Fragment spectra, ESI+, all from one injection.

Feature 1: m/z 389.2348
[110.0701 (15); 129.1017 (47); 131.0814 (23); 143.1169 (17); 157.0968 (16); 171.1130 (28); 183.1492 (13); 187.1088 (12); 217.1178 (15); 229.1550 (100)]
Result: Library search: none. No formula scored well. Retention time: 2.8 min.

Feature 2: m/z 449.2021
[104.0518 (100) <C4H10NS+>; 116.0697 (71) <C5H10NO2+>; 130.0855 (39) <C6H12NO2+>; 141.0653 (11) <C6H9N2O2+>; 157.0973 (13) <C7H13N2O2+>; 175.1071 (36) <C7H15N2O3+>; 185.0921 (71) <C8H13N2O3+>; 203.1023 (42) <C8H15N2O4+>; 247.1109 (34); 316.1325 (17) <C13H22N3O4S+ (loss of C5H11NO3)>]
Result: [M+H]+ of C18H32N4O7S; a weak lead is CSCCC(NC(=O)C(NC(=O)C(N)C(C)O)C(C)O)C(=O)N1CCCC1C(=O)O or something close to it. Likely class: Carboxylic acids and derivatives. Retention time: 2.9 min.
Candidates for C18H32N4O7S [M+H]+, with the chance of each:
  CSCCC(NC(=O)C(NC(=O)C(N)C(C)O)C(C)O)C(=O)N1CCCC1C(=O)O: 0.58
  none of these: 0.42

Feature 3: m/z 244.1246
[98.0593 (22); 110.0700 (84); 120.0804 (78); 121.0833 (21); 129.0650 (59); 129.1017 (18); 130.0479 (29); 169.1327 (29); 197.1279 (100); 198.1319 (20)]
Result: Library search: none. No formula scored well. Retention time: 1.9 min.

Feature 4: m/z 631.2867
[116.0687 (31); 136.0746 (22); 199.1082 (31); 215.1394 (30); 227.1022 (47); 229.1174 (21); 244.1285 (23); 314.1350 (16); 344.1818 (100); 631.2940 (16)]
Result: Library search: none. No formula scored well. Fragments with one fitting formula: 116.0687 C5H10NO2+. Retention time: 3.0 min.

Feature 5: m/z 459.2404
[102.0541 (6) <C4H8NO2+>; 116.0701 (10) <C5H10NO2+>; 129.1016 (10); 197.1287 (10) <C10H17N2O2+>; 215.1387 (49); 216.1421 (11); 217.1181 (100) <C9H17N2O4+>; 218.1218 (10); 245.1132 (8); 360.6873 (8)]
Result: C20H35N4O8+; most likely C20H34N4O8 as [M+H]+. No structure assigned. Likely class: Polypeptides. Retention time: 2.7 min.
Candidates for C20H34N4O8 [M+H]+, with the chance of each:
  CCC(C)C(NC(=O)C(N)CCC(=O)O)C(=O)N1CCCC1C(=O)NC(C(=O)O)C(C)O (in silico): 0.16
  CC(C)CC(NC(=O)C(N)CCC(=O)O)C(=O)N1CCCC1C(=O)NC(C(=O)O)C(C)O (in silico): 0.04
  none of these: 0.80

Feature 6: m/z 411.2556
[116.0698 (20) <C5H10NO2+>; 171.1492 (10) <C9H19N2O+>; 199.1437 (3); 213.1232 (100) <C10H17N2O3+ (loss of C10H18N2O2)>; 214.1263 (11)]
Result: Likely CC(C)C(N)C(=O)NC(C(=O)N1CCCC1C(=O)N1CCCC1C(=O)O)C(C)C or a close isomer (C20H34N4O5, [M+H]+). Retention time: 2.9 min.
Candidates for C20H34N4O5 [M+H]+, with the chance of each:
  CC(C)C(N)C(=O)NC(C(=O)N1CCCC1C(=O)N1CCCC1C(=O)O)C(C)C: 0.78
  none of these: 0.22

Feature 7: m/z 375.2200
[102.0537 (10) <C4H8NO2+>; 116.0697 (53) <C5H10NO2+>; 120.0796 (10); 129.1016 (57); 136.0753 (100) <C8H10NO+>; 143.1174 (42) <C7H15N2O+>; 157.0966 (21) <C7H13N2O2+>; 171.1132 (40) <C8H15N2O2+>; 205.1183 (18) <C8H17N2O4+ (loss of C8H14N2O2)>; 235.1443 (20) <C13H19N2O2+ (loss of C3H12N2O4)>]
Result: Best ion formula, uncertain: C16H31N4O6+. This scan alone may not settle the call. Retention time: 2.0 min.

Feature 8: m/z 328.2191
[110.0702 (9) <C5H8N3+>; 116.0697 (100) <C5H10NO2+>; 117.0730 (7); 129.1018 (5); 141.1016 (10) <C7H13N2O+ (loss of C9H17NO3)>; 185.1650 (55) <C10H21N2O+ (loss of C6H9NO3)>; 186.1678 (6); 187.1442 (22) <C9H19N2O2+ (loss of C7H11NO2)>; 211.1078 (5) <C10H15N2O3+ (loss of C6H15NO)>; 213.1600 (5) <C11H21N2O2+ (loss of C5H9NO2)>]
Result: [M+H]+ of C16H29N3O4; a weak lead is Ile-Val-Pro, CCC(C)C(N)C(=O)NC(C(=O)N1CCCC1C(=O)O)C(C)C or something close to it. Likely class: Carboxylic acids and derivatives. Retention time: 2.7 min.
Candidates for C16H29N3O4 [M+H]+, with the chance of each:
  Val-Leu-Pro, CC(C)CC(NC(=O)C(N)C(C)C)C(=O)N1CCCC1C(=O)O: 0.11
  Val-Ile-Pro, CCC(C)C(NC(=O)C(N)C(C)C)C(=O)N1CCCC1C(=O)O: 0.10
  Ile-Val-Pro, CCC(C)C(N)C(=O)NC(C(=O)N1CCCC1C(=O)O)C(C)C: 0.05
  none of these: 0.74

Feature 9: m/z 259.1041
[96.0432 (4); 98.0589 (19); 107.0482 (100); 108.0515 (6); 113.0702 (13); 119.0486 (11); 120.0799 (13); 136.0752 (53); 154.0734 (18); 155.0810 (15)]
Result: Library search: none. Ranked ion formulas (unconfirmed): C14H15N2O3+ (score 0.14, explains 94%). Retention time: 2.1 min.

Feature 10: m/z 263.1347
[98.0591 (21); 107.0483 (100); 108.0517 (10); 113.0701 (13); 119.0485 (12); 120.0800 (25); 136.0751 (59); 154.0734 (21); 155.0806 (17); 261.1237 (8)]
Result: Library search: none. Ranked ion formulas (unconfirmed): C14H19N2O3+ (score 0.10, explains 91%). Retention time: 2.1 min.

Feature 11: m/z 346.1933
[102.0536 (90) <C4H8NO2+>; 110.0705 (37) <C5H8N3+>; 116.0701 (41) <C5H10NO2+>; 118.0852 (56) <C5H12NO2+>; 120.0801 (81); 129.1013 (76); 157.0972 (42) <C7H13N2O2+ (loss of C8H15NO4)>; 183.1129 (64) <C9H15N2O2+ (loss of C6H13NO4)>; 201.1236 (83) <C9H17N2O3+ (loss of C6H11NO3)>; 229.1185 (100) <C10H17N2O4+ (loss of C5H11NO2)>]
Result: [M+H]+ of C15H27N3O6; a weak lead is Glu-Val-Val, CC(C)C(NC(=O)C(NC(=O)C(N)CCC(=O)O)C(C)C)C(=O)O or something close to it. Retention time: 2.4 min.
Candidates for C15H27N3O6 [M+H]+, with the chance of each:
  Glu-Val-Val, CC(C)C(NC(=O)C(NC(=O)C(N)CCC(=O)O)C(C)C)C(=O)O: 0.37
  none of these: 0.63

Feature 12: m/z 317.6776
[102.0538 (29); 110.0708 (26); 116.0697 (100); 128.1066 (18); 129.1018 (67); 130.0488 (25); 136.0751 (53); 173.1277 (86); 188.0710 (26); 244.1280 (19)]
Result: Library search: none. No formula scored well. Fragments with one fitting formula: 116.0697 C5H10NO2+, 102.0538 C4H8NO2+. Retention time: 2.5 min.

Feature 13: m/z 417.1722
[125.0704 (69) <C6H9N2O+>; 143.1181 (34) <C7H15N2O+>; 144.0800 (32) <C10H10N+>; 159.0918 (100) <C10H11N2+>; 197.1286 (32) <C10H17N2O2+>; 229.1543 (44); 256.1449 (51) <C15H18N3O+ (loss of C5H7NO5)>; 284.1392 (32) <C16H18N3O2+ (loss of C4H7NO4)>; 303.0971 (52) <C15H15N2O5+ (loss of C5H10N2O)>; 320.1241 (36) <C15H18N3O5+ (loss of C5H7NO)>]
Result: Likely O=C(O)CC(NC(=O)C(Cc1c[nH]c2ccccc12)NC(=O)C1CCCN1)C(=O)O or a close isomer (C20H24N4O6, [M+H]+). Retention time: 2.6 min.
Candidates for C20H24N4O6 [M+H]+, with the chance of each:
  O=C(O)CC(NC(=O)C(Cc1c[nH]c2ccccc12)NC(=O)C1CCCN1)C(=O)O: 0.70
  none of these: 0.30

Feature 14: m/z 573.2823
[120.0799 (22); 187.1078 (46) <C8H15N2O3+>; 199.1077 (45) <C9H15N2O3+>; 217.1328 (32) <C13H17N2O+>; 227.1031 (100); 245.1292 (23); 331.1609 (22); 340.1868 (24); 428.2138 (28); 573.2877 (45) <C24H41N6O10+ (precursor)>]
Result: C24H41N6O10+; most likely C24H40N6O10 as [M+H]+. No structure assigned. Retention time: 2.7 min.

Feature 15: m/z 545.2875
[119.0810 (25) <C4H11N2O2+>; 129.1013 (9); 147.0753 (15) <C5H11N2O3+>; 213.0874 (11); 215.1390 (83); 216.1429 (10); 230.1134 (100) <C9H16N3O4+>; 244.1288 (31); 316.1873 (21); 331.1615 (25) <C13H23N4O6+>]
Result: C23H41N6O9+; most likely C23H40N6O9 as [M+H]+. No structure assigned. Retention time: 1.8 min.
Candidates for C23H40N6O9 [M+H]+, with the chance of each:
  CC(C)C(NC(=O)C1CCCN1C(=O)C(NC(=O)C(CCC(N)=O)NC(=O)C(N)C(C)O)C(C)O)C(=O)O (in silico): 0.11
  none of these: 0.89

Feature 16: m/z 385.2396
[110.0704 (100) <C5H8N3+>; 129.1018 (26); 155.0916 (24) <C6H11N4O+>; 169.1340 (25) <C9H17N2O+>; 183.1491 (89); 197.1287 (38) <C10H17N2O2+ (loss of C8H16N2O3)>; 211.1442 (39) <C11H19N2O2+ (loss of C7H14N2O3)>; 217.1190 (28) <C9H17N2O4+ (loss of C9H16N2O)>; 229.1545 (24); 286.1760 (88) <C13H24N3O4+ (loss of C5H9NO)>]
Result: C18H33N4O5+; most likely C18H32N4O5 as [M+H]+. No structure assigned. Likely class: Polypeptides. Retention time: 3.0 min.

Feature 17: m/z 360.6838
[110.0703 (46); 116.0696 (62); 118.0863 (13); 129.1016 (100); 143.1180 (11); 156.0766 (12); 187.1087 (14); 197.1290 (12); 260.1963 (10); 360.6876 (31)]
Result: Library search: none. No formula scored well. Fragments with one fitting formula: 118.0863 C5H12NO2+, 116.0696 C5H10NO2+. Retention time: 2.1 min.

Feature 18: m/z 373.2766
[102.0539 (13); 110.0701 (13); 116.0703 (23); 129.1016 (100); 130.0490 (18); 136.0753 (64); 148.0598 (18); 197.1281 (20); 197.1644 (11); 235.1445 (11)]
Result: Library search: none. No formula scored well. Fragments with one fitting formula: 116.0703 C5H10NO2+, 102.0539 C4H8NO2+. Retention time: 2.7 min.

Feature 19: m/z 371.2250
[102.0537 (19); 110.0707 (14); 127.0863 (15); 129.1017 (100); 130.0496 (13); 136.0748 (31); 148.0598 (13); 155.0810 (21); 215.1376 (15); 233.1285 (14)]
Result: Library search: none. No formula scored well. Fragments with one fitting formula: 102.0537 C4H8NO2+. Retention time: 3.0 min.

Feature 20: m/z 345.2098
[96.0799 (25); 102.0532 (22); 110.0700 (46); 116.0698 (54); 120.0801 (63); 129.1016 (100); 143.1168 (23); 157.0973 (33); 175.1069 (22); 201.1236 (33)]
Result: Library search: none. Ranked ion formulas (unconfirmed): C15H29N4O5+ (score 0.08, explains 97%). Fragments with one fitting formula: 116.0698 C5H10NO2+, 102.0532 C4H8NO2+. Retention time: 2.4 min.

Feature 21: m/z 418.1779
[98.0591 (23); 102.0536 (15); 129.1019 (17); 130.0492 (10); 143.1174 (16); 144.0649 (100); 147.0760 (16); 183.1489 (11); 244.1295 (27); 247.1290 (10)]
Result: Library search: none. Ranked ion formulas (unconfirmed): C21H28N3O4S+ (score 0.21, explains 100%); C17H28N3O9+ (score 0.11, explains 96%). Fragments with one fitting formula: 102.0536 C4H8NO2+. Retention time: 2.1 min.

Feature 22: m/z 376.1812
[102.0540 (11) <C4H8NO2+>; 116.0697 (63) <C5H10NO2+>; 129.1017 (12); 136.0750 (100) <C8H10NO+>; 143.1172 (11) <C7H15N2O+>; 217.0824 (11); 233.1283 (72) <C13H17N2O2+ (loss of C6H9NO3)>; 234.1321 (9); 261.1228 (13) <C14H17N2O3+ (loss of C5H9NO2)>; 279.1339 (16) <C14H19N2O4+ (loss of C5H7NO)>]
Result: [M+H]+ of C19H25N3O5; a weak lead is Pro-Tyr-Pro, O=C(NC(Cc1ccc(O)cc1)C(=O)N1CCCC1C(=O)O)C1CCCN1 or something close to it. Retention time: 1.8 min.
Candidates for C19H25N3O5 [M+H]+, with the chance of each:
  Pro-Tyr-Pro, O=C(NC(Cc1ccc(O)cc1)C(=O)N1CCCC1C(=O)O)C1CCCN1: 0.36
  Tyr-Pro-Pro, NC(Cc1ccc(O)cc1)C(=O)N1CCCC1C(=O)N1CCCC1C(=O)O: 0.08
  none of these: 0.56

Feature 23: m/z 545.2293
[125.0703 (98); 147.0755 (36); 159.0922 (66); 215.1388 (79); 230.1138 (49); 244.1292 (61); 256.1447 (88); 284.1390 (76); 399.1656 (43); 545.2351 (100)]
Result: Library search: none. No formula scored well. Retention time: 2.2 min.

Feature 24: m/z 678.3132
[147.0764 (23) <C5H11N2O3+>; 235.0822 (35); 244.1291 (100); 304.1036 (62); 322.1149 (64); 389.1942 (15); 407.2044 (25); 417.1880 (34); 435.1979 (58); 678.3195 (68)]
Result: Best ion formula, uncertain: C29H44N9O10+. Retention time: 2.2 min.

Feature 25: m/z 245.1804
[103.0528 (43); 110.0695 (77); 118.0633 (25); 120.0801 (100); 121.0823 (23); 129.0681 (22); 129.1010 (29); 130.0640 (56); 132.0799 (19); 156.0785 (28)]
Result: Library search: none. No formula scored well. Retention time: 2.5 min.

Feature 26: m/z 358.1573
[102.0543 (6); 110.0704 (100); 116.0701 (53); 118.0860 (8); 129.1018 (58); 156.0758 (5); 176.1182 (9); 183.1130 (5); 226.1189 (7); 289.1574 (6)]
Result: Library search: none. Ranked ion formulas (unconfirmed): C19H24N3O2S+ (score 0.16, explains 90%); C15H24N3O7+ (score 0.13, explains 86%). Fragments with one fitting formula: 118.0860 C5H12NO2+, 116.0701 C5H10NO2+, 102.0543 C4H8NO2+. Retention time: 2.5 min.

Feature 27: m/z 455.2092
[110.0704 (8) <C5H8N3+>; 169.1340 (7) <C9H17N2O+>; 197.1285 (9) <C10H17N2O2+>; 213.0872 (6); 215.1389 (100); 216.1424 (10); 217.1182 (11) <C9H17N2O4+>; 244.1295 (11); 245.1139 (11); 261.1231 (23)]
Result: C20H31N4O8+; most likely C20H30N4O8 as [M+H]+. No structure assigned. Retention time: 2.1 min.
Candidates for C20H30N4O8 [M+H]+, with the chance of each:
  CC(C)C(NC(=O)C1CCCN1C(=O)C(CCC(=O)O)NC(=O)C1CCC(=O)N1)C(=O)O (in silico): 0.13
  none of these: 0.87

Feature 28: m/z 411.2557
[116.0697 (21) <C5H10NO2+>; 130.0492 (6) <C5H8NO3+>; 143.1173 (8) <C7H15N2O+>; 147.0759 (20) <C5H11N2O3+>; 171.1491 (11) <C9H19N2O+>; 213.1232 (100) <C10H17N2O3+ (loss of C10H18N2O2)>; 214.1264 (10); 227.1031 (5) <C10H15N2O4+ (loss of C10H20N2O)>; 244.1293 (47); 245.1322 (5)]
Result: Likely CC(C)C(N)C(=O)NC(C(=O)N1CCCC1C(=O)N1CCCC1C(=O)O)C(C)C or a close isomer (C20H34N4O5, [M+H]+). Retention time: 2.0 min.
Candidates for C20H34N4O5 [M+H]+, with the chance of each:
  CC(C)C(N)C(=O)NC(C(=O)N1CCCC1C(=O)N1CCCC1C(=O)O)C(C)C: 0.72
  none of these: 0.28

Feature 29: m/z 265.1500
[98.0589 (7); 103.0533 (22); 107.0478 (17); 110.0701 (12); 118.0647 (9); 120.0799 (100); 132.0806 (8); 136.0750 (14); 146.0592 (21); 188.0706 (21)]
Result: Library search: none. Ranked ion formulas (unconfirmed): C14H21N2O3+ (score 0.15, explains 97%). Retention time: 2.4 min.

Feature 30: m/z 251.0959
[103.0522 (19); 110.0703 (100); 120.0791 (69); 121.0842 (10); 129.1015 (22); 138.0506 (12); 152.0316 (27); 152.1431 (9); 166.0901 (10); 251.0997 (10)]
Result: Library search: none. No formula scored well. Retention time: 1.7 min.

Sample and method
Species: Photorhabdus or Xenorhabdus
MS platform: impact
Preparation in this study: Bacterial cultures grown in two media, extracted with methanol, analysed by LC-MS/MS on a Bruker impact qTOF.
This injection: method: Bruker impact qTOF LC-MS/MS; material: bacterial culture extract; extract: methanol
Dataset: PhotoXeno Thai screen
